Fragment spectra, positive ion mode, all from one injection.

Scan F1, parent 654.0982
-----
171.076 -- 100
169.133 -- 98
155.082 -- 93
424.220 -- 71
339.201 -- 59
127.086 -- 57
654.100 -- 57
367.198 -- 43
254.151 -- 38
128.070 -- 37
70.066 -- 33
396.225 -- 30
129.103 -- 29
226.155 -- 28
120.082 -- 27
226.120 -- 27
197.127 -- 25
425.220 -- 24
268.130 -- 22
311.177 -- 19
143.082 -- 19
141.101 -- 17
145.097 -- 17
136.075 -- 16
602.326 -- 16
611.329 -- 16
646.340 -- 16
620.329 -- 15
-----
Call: Small ions: 171.076 C7H11N2O3+, 145.097 C6H13N2O2+, 129.103 C6H13N2O+, 120.082 C8H10N+. tR 225 s.

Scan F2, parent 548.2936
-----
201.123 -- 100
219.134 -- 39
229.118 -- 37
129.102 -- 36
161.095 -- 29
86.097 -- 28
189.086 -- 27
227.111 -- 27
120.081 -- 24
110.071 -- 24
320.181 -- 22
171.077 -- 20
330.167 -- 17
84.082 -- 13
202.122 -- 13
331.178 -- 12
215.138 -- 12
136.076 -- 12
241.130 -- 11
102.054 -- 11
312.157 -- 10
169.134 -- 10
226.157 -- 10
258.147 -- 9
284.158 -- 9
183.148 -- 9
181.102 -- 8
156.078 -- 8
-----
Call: Likely formula C23H41N5O10 ([M+H]+, ion C23H42N5O10+). A better scan would help confirm this. tR 226 s.

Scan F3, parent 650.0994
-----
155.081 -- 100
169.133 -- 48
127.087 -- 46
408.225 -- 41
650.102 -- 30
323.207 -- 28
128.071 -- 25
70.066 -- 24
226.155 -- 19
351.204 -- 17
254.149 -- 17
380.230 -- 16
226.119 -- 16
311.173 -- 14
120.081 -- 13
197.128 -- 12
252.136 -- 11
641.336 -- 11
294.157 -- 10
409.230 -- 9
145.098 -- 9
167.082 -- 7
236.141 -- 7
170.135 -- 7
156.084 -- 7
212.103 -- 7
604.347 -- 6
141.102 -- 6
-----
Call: Small ions: 127.087 C6H11N2O+, 120.081 C8H10N+. tR 228 s.

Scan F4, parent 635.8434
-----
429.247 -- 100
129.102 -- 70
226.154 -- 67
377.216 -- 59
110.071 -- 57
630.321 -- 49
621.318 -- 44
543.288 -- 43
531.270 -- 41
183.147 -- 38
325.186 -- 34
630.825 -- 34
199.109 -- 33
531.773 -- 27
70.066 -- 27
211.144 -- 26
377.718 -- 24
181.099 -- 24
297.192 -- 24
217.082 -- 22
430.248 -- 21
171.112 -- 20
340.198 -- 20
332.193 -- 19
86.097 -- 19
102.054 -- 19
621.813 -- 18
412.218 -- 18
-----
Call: Small ions: 110.071 C5H8N3+, 102.054 C4H8NO2+, 86.097 C5H12N+. tR 235 s.

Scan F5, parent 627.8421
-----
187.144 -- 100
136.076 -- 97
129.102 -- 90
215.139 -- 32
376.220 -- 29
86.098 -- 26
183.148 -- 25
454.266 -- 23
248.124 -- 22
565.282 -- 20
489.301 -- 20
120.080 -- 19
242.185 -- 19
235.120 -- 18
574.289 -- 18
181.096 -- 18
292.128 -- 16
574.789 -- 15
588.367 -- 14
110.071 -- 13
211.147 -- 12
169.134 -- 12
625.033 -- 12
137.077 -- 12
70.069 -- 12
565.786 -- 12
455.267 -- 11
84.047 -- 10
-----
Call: Small ions: 169.134 C9H17N2O+, 136.076 C8H10NO+. tR 237 s.

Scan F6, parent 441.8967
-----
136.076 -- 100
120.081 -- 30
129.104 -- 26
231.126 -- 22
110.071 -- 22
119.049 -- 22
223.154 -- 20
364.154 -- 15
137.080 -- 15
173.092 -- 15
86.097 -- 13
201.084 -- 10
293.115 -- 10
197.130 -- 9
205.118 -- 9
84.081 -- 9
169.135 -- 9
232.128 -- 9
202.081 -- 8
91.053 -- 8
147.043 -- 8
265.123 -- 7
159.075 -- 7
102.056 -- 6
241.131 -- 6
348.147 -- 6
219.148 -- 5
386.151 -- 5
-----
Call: Small ions: 173.092 C7H13N2O3+, 120.081 C8H10N+, 110.071 C5H8N3+, 102.056 C4H8NO2+, 91.053 C7H7+, 86.097 C5H12N+, 84.081 C5H10N+. tR 242 s.

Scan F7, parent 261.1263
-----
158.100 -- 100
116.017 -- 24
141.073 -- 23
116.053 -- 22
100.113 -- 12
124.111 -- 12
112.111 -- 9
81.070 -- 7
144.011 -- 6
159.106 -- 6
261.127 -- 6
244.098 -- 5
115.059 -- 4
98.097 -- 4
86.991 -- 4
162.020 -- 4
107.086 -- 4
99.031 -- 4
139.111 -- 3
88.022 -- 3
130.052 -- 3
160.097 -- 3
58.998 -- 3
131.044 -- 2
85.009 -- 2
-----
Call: [M+H]+ of C11H20N2O3S; probably 2-[(2-pentyl-1,3-thiazolidine-4-carbonyl)amino]acetic acid, CCCCCC1NC(C(=O)NCC(=O)O)CS1 or a near isomer. Class: Carboxylic acids and derivatives. tR 243 s.
Candidates for C11H20N2O3S [M+H]+, with the chance of each: 2-[(2-pentyl-1,3-thiazolidine-4-carbonyl)amino]acetic acid, CCCCCC1NC(C(=O)NCC(=O)O)CS1: 0.77; other: 0.23

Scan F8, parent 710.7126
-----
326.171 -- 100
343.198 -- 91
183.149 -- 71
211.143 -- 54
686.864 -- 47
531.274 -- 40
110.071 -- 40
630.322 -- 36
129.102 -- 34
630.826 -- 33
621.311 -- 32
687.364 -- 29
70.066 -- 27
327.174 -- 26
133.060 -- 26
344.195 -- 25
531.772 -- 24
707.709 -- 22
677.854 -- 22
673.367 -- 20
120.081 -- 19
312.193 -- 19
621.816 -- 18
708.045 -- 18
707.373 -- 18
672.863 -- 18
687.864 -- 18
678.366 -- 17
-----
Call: Small ions: 120.081 C8H10N+, 110.071 C5H8N3+. tR 245 s.

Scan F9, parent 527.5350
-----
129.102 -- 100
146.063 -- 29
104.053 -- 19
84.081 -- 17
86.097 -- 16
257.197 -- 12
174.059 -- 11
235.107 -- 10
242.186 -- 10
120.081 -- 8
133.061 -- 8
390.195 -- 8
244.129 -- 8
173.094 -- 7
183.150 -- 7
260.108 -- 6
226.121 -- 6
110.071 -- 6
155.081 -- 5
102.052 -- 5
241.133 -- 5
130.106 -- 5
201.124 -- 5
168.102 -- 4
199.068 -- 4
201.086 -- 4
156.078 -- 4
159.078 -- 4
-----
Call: Small ions: 120.081 C8H10N+, 110.071 C5H8N3+, 86.097 C5H12N+, 84.081 C5H10N+. tR 246 s.

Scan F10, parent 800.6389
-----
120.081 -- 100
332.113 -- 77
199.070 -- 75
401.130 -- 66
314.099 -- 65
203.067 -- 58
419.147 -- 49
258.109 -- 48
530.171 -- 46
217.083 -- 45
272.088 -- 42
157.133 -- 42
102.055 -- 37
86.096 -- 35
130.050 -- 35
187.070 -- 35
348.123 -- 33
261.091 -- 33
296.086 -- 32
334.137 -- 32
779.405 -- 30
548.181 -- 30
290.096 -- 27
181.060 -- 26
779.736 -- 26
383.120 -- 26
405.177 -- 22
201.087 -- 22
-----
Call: Small ions: 130.050 C5H8NO3+, 120.081 C8H10N+, 102.055 C4H8NO2+, 86.096 C5H12N+. tR 253 s.

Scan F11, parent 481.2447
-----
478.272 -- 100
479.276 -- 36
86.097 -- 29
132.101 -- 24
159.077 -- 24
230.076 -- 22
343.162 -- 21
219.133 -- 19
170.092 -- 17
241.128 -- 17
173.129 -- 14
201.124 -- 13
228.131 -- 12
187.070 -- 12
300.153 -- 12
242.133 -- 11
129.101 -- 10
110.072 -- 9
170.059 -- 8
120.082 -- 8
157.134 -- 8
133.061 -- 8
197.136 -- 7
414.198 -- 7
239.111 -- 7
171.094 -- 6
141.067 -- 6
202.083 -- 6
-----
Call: Small ions: 170.092 C7H12N3O2+, 157.134 C8H17N2O+, 120.082 C8H10N+, 86.097 C5H12N+. tR 256 s.

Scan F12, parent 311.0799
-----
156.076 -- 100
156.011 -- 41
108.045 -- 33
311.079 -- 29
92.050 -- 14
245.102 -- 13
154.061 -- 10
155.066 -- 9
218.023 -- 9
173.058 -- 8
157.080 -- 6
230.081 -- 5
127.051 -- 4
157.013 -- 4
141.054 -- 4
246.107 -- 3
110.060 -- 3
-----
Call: [M+H]+ of C12H14N4O4S, probably Sulfadimethoxine, COc1cc(NS(=O)(=O)c2ccc(N)cc2)nc(OC)n1. Class: Benzene and substituted derivatives. tR 260 s.
Candidates for C12H14N4O4S [M+H]+, with the chance of each: Sulfadimethoxine, COc1cc(NS(=O)(=O)c2ccc(N)cc2)nc(OC)n1: 0.79; sulphamoprine, COc1cc(OC)nc(NS(=O)(=O)c2ccc(N)cc2)n1: 0.09; Sulfadoxine, COc1ncnc(NS(=O)(=O)c2ccc(N)cc2)c1OC: 0.05; other: 0.07

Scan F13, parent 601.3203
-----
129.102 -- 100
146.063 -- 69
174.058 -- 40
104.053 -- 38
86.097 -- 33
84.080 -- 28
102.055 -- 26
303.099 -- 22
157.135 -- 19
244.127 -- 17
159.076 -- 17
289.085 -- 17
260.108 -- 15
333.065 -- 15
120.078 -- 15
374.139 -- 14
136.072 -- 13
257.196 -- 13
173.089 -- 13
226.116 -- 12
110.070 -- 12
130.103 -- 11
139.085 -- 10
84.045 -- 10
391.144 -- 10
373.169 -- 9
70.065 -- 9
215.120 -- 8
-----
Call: Small ions: 159.076 C6H11N2O3+, 102.055 C4H8NO2+, 86.097 C5H12N+, 84.080 C5H10N+, 84.045 C4H6NO+, 70.065 C4H8N+. tR 260 s.

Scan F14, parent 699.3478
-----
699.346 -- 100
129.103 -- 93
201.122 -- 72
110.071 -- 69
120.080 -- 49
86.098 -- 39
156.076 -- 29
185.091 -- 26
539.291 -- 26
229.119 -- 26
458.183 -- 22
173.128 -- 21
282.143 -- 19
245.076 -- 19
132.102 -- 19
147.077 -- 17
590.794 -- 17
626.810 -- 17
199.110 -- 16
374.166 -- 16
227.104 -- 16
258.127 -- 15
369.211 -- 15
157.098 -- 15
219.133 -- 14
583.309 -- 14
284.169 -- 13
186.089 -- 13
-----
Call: Small ions: 132.102 C6H14NO2+, 129.103 C6H13N2O+, 120.080 C8H10N+. tR 267 s.

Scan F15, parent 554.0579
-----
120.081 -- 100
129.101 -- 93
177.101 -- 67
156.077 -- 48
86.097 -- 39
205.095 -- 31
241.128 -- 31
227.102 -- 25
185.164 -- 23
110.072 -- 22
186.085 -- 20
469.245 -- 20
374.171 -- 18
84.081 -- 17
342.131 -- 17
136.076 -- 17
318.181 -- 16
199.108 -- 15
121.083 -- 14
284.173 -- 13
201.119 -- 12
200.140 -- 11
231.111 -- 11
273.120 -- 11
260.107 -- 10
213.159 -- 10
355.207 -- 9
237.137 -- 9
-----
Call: Small ions: 120.081 C8H10N+, 86.097 C5H12N+, 84.081 C5H10N+. tR 268 s.

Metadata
Source given for the study: food metagenome
Acquired on: maXis
Preparation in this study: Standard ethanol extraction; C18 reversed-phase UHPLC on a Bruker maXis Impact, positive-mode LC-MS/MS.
Extract: ethanol
Method: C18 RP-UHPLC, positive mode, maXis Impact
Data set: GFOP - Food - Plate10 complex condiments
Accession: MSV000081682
